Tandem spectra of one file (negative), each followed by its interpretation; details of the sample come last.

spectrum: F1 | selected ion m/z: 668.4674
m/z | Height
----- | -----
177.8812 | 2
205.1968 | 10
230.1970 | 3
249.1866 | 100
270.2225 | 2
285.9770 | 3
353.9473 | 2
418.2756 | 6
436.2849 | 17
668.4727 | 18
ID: C37H67NO7P-; most likely C37H68NO7P as [M-H]-. No structure assigned. Retention 553 s. CE 25.
Peak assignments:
205.1968 C15H25-
249.1866 C16H25O2-
436.2849 C21H43NO6P-
668.4727 C37H67NO7P- (precursor)

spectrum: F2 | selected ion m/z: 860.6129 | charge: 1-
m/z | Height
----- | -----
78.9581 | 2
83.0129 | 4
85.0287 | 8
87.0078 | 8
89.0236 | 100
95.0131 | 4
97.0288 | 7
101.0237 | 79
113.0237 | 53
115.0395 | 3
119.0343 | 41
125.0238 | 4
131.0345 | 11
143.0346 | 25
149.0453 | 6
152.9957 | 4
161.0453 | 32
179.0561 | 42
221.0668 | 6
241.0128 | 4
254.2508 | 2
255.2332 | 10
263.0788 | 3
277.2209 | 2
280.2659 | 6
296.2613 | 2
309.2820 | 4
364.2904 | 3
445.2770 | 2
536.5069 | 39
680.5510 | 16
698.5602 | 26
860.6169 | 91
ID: Tentative composition C46H86NO13-. Retention 553 s. CE 25.

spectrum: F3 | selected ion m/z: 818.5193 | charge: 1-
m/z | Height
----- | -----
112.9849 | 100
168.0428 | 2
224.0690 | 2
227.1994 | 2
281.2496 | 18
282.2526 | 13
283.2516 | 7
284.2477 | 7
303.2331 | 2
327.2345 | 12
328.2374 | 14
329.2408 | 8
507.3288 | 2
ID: Ion formula C40H78NNaO12P-; adduct and structure open. This ion alone may not settle the call. Retention 554 s. CE 25.

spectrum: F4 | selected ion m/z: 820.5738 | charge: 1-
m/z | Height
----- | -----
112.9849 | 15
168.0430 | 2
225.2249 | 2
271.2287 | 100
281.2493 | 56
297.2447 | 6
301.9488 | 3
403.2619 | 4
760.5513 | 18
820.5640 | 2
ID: A weak lead: PC 34:1;O, C42H82NO9P, [M+HCOO]-. Retention 554 s. CE 25.
Peak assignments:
271.2287 C16H31O3-
281.2493 C18H33O2-
297.2447 C18H33O3-
403.2619 C21H40O5P-
760.5513 C41H79NO9P- (loss of C2H4O2)
820.5640 C43H83NO11P- (precursor)

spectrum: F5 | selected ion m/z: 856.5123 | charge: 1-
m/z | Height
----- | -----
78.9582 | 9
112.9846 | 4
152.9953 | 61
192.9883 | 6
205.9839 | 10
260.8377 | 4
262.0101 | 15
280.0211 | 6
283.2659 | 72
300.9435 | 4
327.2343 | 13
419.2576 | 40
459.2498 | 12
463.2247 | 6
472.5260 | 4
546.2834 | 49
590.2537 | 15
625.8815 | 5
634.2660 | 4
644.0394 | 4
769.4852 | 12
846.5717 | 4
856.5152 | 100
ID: Tentative composition C48H75NO10P-. Retention 557 s. CE 25.
Peak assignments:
152.9953 C3H6O5P-
283.2659 C18H35O2-
327.2343 C22H31O2-
419.2576 C21H40O6P-
590.2537 C30H41NO9P-
769.4852 C45H70O8P- (loss of C3H5NO2)
856.5152 C48H75NO10P- (precursor)

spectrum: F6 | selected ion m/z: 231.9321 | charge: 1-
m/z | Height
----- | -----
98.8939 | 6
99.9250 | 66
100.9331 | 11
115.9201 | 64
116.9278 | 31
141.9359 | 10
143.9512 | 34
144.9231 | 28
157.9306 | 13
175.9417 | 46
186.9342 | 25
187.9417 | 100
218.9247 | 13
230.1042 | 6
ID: Likely inorganic or metal-containing ion. Retention 557 s. CE 25.

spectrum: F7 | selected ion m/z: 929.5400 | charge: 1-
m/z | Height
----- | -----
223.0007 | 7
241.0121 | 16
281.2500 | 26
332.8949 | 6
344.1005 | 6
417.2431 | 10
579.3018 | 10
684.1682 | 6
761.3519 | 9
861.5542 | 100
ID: Tentative composition C46H83NaO15P-. This ion alone may not settle the call. Retention 558 s. CE 25.
Peak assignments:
281.2500 C18H33O2-
761.3519 C34H59NaO15P-
861.5542 C45H82O13P- (loss of CHNaO2)

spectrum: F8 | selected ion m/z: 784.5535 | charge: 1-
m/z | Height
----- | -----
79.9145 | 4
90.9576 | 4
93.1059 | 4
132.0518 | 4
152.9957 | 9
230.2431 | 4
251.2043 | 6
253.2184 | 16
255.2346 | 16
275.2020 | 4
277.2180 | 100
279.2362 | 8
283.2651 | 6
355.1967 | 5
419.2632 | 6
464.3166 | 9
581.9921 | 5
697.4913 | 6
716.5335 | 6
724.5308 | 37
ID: Likely the lipid PC O-34:4 (C42H78NO7P, [M+HCOO]-). Retention 560 s. CE 25.
Peak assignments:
152.9957 C3H6O5P-
253.2184 C16H29O2-
255.2346 C16H31O2-
275.2020 C18H27O2-
277.2180 C18H29O2-
283.2651 C18H35O2-
464.3166 C23H47NO6P-
724.5308 C41H75NO7P- (loss of C2H4O2)

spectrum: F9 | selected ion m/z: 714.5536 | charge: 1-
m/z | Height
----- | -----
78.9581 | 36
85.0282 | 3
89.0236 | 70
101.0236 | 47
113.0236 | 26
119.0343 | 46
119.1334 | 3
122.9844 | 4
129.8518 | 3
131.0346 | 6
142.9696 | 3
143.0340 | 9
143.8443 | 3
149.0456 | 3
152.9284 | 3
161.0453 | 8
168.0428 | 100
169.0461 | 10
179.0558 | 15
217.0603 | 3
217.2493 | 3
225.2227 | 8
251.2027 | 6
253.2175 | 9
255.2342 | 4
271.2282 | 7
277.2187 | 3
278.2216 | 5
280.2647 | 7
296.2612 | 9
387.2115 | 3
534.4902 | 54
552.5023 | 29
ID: C40H76NO9-; most likely C40H77NO9 as [M-H]-. No structure assigned. Retention 560 s. CE 25.

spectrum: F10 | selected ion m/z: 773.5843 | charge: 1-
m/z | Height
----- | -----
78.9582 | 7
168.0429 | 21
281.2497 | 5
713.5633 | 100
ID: C42H82N2O8P-; most likely C41H81N2O6P as [M+HCOO]-. No structure assigned. Class: Sphingolipids. Retention 560 s. CE 25.
Peak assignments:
168.0429 C4H11NO4P-
281.2497 C18H33O2-
713.5633 C40H78N2O6P- (loss of C2H4O2)

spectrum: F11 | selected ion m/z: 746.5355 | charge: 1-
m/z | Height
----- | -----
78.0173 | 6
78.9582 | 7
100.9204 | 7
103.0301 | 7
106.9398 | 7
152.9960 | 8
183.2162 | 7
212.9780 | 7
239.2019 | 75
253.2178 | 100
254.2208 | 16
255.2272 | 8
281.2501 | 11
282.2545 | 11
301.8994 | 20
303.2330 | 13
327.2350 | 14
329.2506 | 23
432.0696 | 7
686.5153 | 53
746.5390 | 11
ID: C40H77NO9P-; most likely C39H76NO7P as [M+HCOO]-. No structure assigned. A better scan would help confirm this. Retention 565 s. CE 25.
Peak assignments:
152.9960 C3H6O5P-
239.2019 C15H27O2-
253.2178 C16H29O2-
281.2501 C18H33O2-
303.2330 C20H31O2-
686.5153 C38H73NO7P- (loss of C2H4O2)
746.5390 C40H77NO9P- (precursor)

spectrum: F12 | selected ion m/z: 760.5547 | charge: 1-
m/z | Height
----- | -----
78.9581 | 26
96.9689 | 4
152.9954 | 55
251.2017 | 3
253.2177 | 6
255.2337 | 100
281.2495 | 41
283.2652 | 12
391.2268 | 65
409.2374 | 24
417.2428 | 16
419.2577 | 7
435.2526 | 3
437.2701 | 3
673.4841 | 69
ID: A weak lead: PS O-35:1, C41H80NO9P, [M-H]-. Retention 566 s. CE 25.
Peak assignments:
152.9954 C3H6O5P-
253.2177 C16H29O2-
255.2337 C16H31O2-
281.2495 C18H33O2-
283.2652 C18H35O2-
391.2268 C19H36O6P-
409.2374 C19H38O7P-
417.2428 C21H38O6P-
419.2577 C21H40O6P-
673.4841 C37H70O8P- (loss of C4H9NO)

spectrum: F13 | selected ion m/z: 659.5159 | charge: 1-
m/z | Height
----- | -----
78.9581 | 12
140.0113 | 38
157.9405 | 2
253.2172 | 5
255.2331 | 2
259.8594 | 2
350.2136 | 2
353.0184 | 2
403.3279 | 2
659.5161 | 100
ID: C36H72N2O6P-; most likely C36H73N2O6P as [M-H]-. No structure assigned. Retention 568 s. CE 25.
Peak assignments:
140.0113 C2H7NO4P-
253.2172 C16H29O2-
255.2331 C16H31O2-
659.5161 C36H72N2O6P- (precursor)

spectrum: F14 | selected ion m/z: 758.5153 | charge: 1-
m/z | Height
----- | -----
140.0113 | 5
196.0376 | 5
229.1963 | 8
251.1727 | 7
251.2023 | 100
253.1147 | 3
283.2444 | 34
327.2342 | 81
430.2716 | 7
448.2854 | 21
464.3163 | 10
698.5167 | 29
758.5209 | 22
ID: Formula: undetermined. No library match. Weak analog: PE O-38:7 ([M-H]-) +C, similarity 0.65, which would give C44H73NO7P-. Retention 570 s. CE 25.

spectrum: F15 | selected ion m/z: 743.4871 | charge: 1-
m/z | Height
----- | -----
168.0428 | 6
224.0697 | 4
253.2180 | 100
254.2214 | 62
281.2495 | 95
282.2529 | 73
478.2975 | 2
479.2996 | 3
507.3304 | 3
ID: Tentative composition C40H72O10P-. The spectrum may be mixed. Retention 571 s. CE 25.
Peak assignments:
253.2180 C16H29O2-
281.2495 C18H33O2-

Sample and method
Organism: Homo sapiens
Mass spectrometer: ABI Sciex 6600 TripleTOF
Sample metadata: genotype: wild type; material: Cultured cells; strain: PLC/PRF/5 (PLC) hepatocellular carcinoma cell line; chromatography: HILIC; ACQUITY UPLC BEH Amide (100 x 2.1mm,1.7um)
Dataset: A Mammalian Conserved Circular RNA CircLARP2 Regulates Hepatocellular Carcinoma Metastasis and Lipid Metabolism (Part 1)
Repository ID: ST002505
